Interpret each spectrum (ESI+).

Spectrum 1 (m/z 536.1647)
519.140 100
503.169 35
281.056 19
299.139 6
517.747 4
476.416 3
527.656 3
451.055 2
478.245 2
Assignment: Reads as siloxane background ion. A better scan would help confirm this. Confidence 0.93. Eluted at 88.1 min.

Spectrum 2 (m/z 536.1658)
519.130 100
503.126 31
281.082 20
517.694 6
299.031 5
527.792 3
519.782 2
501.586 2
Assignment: Reads as siloxane background ion. A better scan would help confirm this. Confidence 0.93. Eluted at 89.2 min.

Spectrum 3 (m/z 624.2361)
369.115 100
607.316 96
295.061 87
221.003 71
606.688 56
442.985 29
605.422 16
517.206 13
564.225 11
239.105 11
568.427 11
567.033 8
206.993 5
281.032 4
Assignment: Reads as siloxane background ion. A better scan would help confirm this. Confidence 0.93. Eluted at 88.8 min.

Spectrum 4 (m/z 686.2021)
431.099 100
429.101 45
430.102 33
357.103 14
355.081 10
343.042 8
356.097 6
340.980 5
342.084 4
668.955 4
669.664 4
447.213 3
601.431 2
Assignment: Reads as siloxane background ion. A better scan would help confirm this. Confidence 0.93. Eluted at 88.1 min.

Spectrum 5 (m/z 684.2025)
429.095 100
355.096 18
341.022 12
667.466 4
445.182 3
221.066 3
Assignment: Reads as siloxane background ion. A better scan would help confirm this. Confidence 0.93. Eluted at 85.5 min.

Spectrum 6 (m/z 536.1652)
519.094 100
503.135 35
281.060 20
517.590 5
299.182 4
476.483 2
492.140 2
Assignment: Reads as siloxane background ion. A better scan would help confirm this. Confidence 0.93. Eluted at 85.1 min.

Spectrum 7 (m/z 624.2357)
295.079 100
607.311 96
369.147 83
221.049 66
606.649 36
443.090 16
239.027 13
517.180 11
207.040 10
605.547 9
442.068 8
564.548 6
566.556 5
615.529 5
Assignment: Reads as siloxane background ion. A better scan would help confirm this. Confidence 0.93. Eluted at 85.8 min.

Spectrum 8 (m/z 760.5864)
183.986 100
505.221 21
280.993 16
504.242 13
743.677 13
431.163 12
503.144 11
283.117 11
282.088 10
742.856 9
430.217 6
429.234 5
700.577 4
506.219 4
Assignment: Ion formula C42H83NO8P+; adduct and structure open. A better scan would help confirm this. Some main peaks are unassigned, so the spectrum may be mixed. Eluted at 88.8 min.

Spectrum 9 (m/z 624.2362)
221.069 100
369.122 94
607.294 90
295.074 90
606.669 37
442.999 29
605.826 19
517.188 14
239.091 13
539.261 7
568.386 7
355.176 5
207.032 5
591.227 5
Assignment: Reads as siloxane background ion. A better scan would help confirm this. Confidence 0.93. Eluted at 89.9 min.

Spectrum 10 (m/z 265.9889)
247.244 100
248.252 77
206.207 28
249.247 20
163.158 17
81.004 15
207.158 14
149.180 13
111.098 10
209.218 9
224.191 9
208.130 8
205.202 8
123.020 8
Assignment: Reads as inorganic or metal-containing ion. A better scan would help confirm this. Confidence 0.78. Eluted at 86.8 min.

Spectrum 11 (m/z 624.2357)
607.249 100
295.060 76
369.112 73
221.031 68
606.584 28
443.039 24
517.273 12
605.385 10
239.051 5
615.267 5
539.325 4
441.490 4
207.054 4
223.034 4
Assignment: Reads as siloxane background ion. A better scan would help confirm this. Confidence 0.93. Eluted at 86.9 min.

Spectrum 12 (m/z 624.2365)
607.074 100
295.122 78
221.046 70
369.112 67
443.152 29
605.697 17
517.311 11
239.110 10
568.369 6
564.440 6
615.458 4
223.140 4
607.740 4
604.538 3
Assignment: Reads as siloxane background ion. A better scan would help confirm this. Confidence 0.93. Eluted at 84.8 min.

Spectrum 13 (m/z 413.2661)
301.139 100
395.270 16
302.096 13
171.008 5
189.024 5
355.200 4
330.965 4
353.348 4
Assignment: Ion formula probably C24H38NaO4+. Eluted at 89.4 min.

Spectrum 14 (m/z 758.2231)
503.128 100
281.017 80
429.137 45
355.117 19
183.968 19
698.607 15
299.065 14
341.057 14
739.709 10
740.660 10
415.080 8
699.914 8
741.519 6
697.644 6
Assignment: Reads as siloxane background ion. A better scan would help confirm this. Confidence 0.93. Eluted at 87.0 min.

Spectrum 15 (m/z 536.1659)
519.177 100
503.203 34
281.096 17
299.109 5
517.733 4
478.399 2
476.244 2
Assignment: Reads as siloxane background ion. A better scan would help confirm this. Confidence 0.93. Eluted at 87.1 min.

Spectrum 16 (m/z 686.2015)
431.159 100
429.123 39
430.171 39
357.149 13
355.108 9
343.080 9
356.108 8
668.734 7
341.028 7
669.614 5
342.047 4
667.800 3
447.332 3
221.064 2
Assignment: Reads as siloxane background ion. A better scan would help confirm this. Confidence 0.93. Eluted at 89.1 min.

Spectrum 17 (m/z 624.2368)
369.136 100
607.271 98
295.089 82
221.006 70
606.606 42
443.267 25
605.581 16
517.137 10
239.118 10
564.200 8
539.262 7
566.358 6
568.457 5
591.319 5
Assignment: Reads as siloxane background ion. A better scan would help confirm this. Confidence 0.93. Eluted at 87.8 min.

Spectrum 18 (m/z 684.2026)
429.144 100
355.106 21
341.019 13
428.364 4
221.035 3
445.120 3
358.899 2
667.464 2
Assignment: Reads as siloxane background ion. A better scan would help confirm this. Confidence 0.93. Eluted at 86.5 min.

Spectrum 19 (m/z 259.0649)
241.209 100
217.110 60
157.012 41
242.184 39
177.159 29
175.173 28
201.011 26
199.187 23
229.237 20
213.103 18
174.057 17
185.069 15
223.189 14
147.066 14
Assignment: Low-mass fragments fit 147.066 C7H7N4+. No confident formula. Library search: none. Eluted at 89.6 min.

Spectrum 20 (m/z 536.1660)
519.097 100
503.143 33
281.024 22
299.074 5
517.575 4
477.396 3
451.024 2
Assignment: Reads as siloxane background ion. A better scan would help confirm this. Confidence 0.93. Eluted at 86.1 min.

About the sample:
Organism: Homo sapiens
Mass spectrometer: LTQ Orbitrap Velos
This injection: material: Calu-3 2B4 cells; treatment: mock infection; method: lipidomics, positive mode; time: 3 hours
Title: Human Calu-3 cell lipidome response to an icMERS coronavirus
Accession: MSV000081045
